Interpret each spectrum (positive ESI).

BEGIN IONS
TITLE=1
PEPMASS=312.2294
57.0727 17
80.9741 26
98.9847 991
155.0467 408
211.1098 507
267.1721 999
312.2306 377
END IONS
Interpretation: Likely formula C14H31O4P ([M+NH4]+, ion C14H35NO4P+). Class: Organic phosphoric acids and derivatives. Confidence 0.71. Eluted at 1.1 min.
Peaks:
- m/z 312.2306 C14H35NO4P+ precursor
- m/z 267.1721 C12H28O4P+
- m/z 211.1098 C8H20O4P+
- m/z 155.0467 C4H12O4P+
- m/z 98.9847 H4O4P+
Possible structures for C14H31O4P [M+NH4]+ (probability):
- dibutyl hexyl phosphate, CCCCCCOP(=O)(OCCCC)OCCCC (11%)
- butyl ethyl octyl phosphate, CCCCCCCCOP(=O)(OCC)OCCCC (4%)
- none of these (85%)

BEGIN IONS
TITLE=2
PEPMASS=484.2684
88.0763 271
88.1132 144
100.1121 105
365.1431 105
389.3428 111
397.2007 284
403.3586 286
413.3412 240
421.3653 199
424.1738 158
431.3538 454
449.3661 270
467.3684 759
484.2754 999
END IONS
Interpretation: Fragments with one fitting formula: 100.1121 C6H14N+, 88.0763 C4H10NO+. Eluted at 1.1 min.

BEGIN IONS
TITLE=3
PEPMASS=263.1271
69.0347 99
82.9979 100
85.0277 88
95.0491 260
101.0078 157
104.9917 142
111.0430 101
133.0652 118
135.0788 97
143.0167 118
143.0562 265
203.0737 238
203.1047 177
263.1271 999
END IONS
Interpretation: Composition C15H19O4+; not identified further. A better scan would help confirm this. Eluted at 1.1 min.

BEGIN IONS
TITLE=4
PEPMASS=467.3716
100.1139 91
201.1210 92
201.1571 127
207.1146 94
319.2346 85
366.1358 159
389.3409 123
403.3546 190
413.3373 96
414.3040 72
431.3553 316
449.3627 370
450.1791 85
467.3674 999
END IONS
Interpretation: Mass differences fit H2O to 449.3627, CH2O2 + H2O to 403.3546. Eluted at 1.1 min.

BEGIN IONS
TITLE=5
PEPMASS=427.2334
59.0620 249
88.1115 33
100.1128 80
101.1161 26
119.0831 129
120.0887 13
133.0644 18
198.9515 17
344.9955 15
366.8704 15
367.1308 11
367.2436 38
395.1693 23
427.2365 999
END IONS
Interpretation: Fragments with one fitting formula: 100.1128 C6H14N+, 88.1115 C5H14N+. Eluted at 1.1 min.

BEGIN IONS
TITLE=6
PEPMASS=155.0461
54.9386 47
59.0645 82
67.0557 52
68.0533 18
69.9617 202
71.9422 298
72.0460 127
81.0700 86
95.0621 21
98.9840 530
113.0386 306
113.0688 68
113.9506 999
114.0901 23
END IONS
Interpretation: Reads as inorganic or metal-containing ion. Confidence 0.80. Eluted at 1.1 min.

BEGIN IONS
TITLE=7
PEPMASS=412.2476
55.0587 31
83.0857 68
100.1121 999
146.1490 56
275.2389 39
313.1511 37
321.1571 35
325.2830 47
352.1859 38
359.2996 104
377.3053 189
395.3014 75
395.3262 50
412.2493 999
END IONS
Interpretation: Fragments with one fitting formula: 100.1121 C6H14N+, 83.0857 C6H11+. Eluted at 1.1 min.

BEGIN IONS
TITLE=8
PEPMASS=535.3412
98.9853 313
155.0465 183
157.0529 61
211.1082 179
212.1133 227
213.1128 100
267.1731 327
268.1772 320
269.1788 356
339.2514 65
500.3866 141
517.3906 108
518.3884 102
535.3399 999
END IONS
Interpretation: Ion formula probably C24H55O8P2+. What was isolated is the M+2 isotope of that ion. Eluted at 1.1 min.

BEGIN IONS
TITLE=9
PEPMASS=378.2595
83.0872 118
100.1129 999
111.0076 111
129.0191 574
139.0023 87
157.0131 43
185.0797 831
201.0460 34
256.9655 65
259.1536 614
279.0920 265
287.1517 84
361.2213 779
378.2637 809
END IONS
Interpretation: Fragments with one fitting formula: 129.0191 C5H5O4+, 111.0076 C5H3O3+, 100.1129 C6H14N+. Tentative formulas, best first: C17H36N3O6+ 0.23. Eluted at 1.1 min.

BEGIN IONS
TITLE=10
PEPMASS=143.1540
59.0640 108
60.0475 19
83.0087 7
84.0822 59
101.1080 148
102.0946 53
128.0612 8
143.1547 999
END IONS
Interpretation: Likely formula C8H18N2 ([M+H]+, ion C8H19N2+). Eluted at 1.1 min.

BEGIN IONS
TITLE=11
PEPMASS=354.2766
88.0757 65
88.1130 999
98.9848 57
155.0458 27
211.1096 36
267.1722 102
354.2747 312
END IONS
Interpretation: Fragments with one fitting formula: 88.1130 C5H14N+, 88.0757 C4H10NO+. Eluted at 1.0 min.

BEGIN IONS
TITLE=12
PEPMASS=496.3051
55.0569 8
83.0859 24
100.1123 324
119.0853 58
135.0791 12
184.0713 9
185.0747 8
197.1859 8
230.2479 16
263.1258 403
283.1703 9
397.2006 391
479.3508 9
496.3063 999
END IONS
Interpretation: Fragments with one fitting formula: 119.0853 C9H11+, 100.1123 C6H14N+, 83.0859 C6H11+. Eluted at 1.1 min.

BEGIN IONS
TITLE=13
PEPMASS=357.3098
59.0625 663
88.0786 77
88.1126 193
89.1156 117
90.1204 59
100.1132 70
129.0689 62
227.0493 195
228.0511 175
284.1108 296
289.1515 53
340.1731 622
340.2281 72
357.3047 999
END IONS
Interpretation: Fragments with one fitting formula: 88.1126 C5H14N+. Eluted at 1.0 min.

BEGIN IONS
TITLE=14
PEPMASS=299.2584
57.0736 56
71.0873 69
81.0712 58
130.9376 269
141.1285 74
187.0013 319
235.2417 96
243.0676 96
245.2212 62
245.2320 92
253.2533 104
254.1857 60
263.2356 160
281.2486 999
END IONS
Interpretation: Ion formula probably C18H35O3+. A better scan would help confirm this. Confidence 0.89. Eluted at 1.0 min.
Peaks:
- m/z 281.2486 C18H33O2+
- m/z 263.2356 C18H31O+
- m/z 253.2533 C17H33O+
- m/z 235.2417 C17H31+
Possible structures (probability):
- 10-Oxooctadecanoic acid, CCCCCCCCC(=O)CCCCCCCCC(=O)O as [M+H]+ (9%)
- 12-Oxooctadecanoic acid, CCCCCCC(=O)CCCCCCCCCCC(=O)O as [M+H]+ (7%)
- rosaprostol, CCCCCCC1CCC(O)C1CCCCCCC(=O)O as [M+H]+ (7%)
- 9-Oxooctadecanoic acid, CCCCCCCCCC(=O)CCCCCCCC(=O)O as [M+H]+ (4%)
- 9,10-Dihydroxystearic acid, CCCCCCCCC(O)C(O)CCCCCCCC(=O)O as [M+H-H2O]+ (4%)
- none of these (69%)

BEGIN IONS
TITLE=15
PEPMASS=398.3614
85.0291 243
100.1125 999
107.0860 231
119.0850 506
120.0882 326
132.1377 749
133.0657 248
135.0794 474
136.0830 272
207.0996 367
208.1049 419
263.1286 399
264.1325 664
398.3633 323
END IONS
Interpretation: Ion formula probably C24H48NO3+. A better scan would help confirm this. Confidence 0.89. Eluted at 1.1 min.
Peaks:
- m/z 398.3633 C24H48NO3+ precursor
- m/z 135.0794 C9H11O+
- m/z 133.0657 C9H9O+
- m/z 132.1377 C7H18NO+
- m/z 119.0850 C9H11+
- m/z 107.0860 C8H11+
- m/z 100.1125 C6H14N+
- m/z 85.0291 C4H5O2+

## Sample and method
Source: Homo sapiens
Clinical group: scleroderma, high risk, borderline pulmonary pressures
Material: plasma
Treatment: rest
Method: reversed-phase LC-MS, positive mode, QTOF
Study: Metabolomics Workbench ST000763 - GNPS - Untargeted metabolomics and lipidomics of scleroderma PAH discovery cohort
